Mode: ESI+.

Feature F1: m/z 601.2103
58.8957:25
228.7513:25
249.1124:305 [C14H17O4+]
250.1152:248
333.0513:28
356.6531:29
455.9508:35
486.9572:29
541.1091:27
601.2093:999 [C34H33O10+ precursor]
Result: Ion C34H33O10+, likely [M+H]+ of C34H32O10; structure open. This scan alone may not settle the call. Estimated probability 0.71. Retention 4.0 min.

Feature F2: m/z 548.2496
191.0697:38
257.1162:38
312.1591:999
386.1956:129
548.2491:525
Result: Mass differences fit C6H10O5 to 386.1956. Tentative formulas, best first: C28H38NO10+ (score 0.64, explains 80%); C23H43NNaO10S+ (score 0.10, explains 87%). Assuming C28H38NO10+: fragments: 386.1956 C22H28NO5+, 312.1591 C19H22NO3+. Retention 4.3 min.

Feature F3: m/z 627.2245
85.0292:96 [C4H5O2+]
273.0387:133
274.0423:97
301.0338:357 [C15H9O7+]
302.0381:314
303.0494:87
303.1200:154 [C15H20NaO5+]
447.1626:999 [C21H28NaO9+]
465.1727:523 [C21H30NaO10+]
627.2274:967 [C27H40NaO15+ precursor]
Result: Ion formula probably C27H40NaO15+. Estimated probability 0.60. Retention 4.4 min.

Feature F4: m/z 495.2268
62.0548:58
96.9135:66
249.0804:222 [C13H12FNO3+•]
267.0906:999
285.1014:432 [C14H13F4N2+]
335.1454:130 [C19H21F2O3+]
335.1812:179
435.9902:75
459.2048:636 [C26H27F4N2O+]
477.2148:160 [C26H29F4N2O2+]
Result: Ion formula probably C26H31F4N2O3+. Estimated probability 0.57. Retention 4.4 min.

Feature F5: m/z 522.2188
85.0290:446 [C4H5O2+]
91.0392:47 [C3H7O3+]
97.0288:108 [C5H5O2+]
127.0391:225 [C6H7O3+]
145.0495:464 [C6H9O4+]
149.0597:47 [C9H9O2+]
163.0598:112 [C6H11O5+]
175.1479:157 [C13H19+]
181.0858:999 [C10H13O3+]
211.1691:108 [C13H23O2+]
Result: [M+NH4]+ of C22H32O13; a weak lead is C=CCc1cc(OC)c(OC2OC(CO)C(O)C(O)C2O)c(OC2OC(CO)C(O)C(O)C2O)c1 or something close to it. Class: Organooxygen compounds. Estimated probability 0.51. Retention 4.6 min.

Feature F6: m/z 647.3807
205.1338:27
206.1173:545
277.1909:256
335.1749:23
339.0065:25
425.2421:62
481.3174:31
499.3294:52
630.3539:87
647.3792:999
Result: Mass differences fit NH3 to 630.3539. Tentative formulas, best first: C37H51N4O6+ (score 0.46, explains 83%). Retention 4.6 min.

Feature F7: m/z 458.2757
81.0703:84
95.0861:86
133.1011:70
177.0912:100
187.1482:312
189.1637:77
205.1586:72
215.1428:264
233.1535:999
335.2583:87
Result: Tentative formulas, best first: C23H40NO8+ (score 0.70, explains 100%); C24H44NO3S2+ (score 0.13, explains 100%). The first would be C23H36O8 as [M+NH4]+. Assuming C23H40NO8+: assigned ions: 335.2583 C21H35O3+, 233.1535 C15H21O2+, 215.1428 C15H19O+, 205.1586 C14H21O+, 189.1637 C14H21+, 187.1482 C14H19+, 177.0912 C11H13O2+, 133.1011 C10H13+, 95.0861 C7H11+, 81.0703 C6H9+. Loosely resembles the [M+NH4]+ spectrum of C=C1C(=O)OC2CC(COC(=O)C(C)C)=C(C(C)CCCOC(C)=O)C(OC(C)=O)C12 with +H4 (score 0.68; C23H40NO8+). Retention 5.5 min.

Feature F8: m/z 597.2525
61.9542:31
107.8935:38
175.1652:39
287.1219:40
326.3876:43
335.3452:152
417.1883:412 [C21H30NaO7+]
435.1984:257 [C21H32NaO8+]
549.3914:50
597.2525:999 [C27H42NaO13+ precursor]
Result: Ion formula probably C27H42NaO13+. This ion alone may not settle the call. Estimated probability 0.62. Retention 6.0 min.

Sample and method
Organism or sample type: Rumex scutatus
MS platform: Orbitrap Fusion
Sample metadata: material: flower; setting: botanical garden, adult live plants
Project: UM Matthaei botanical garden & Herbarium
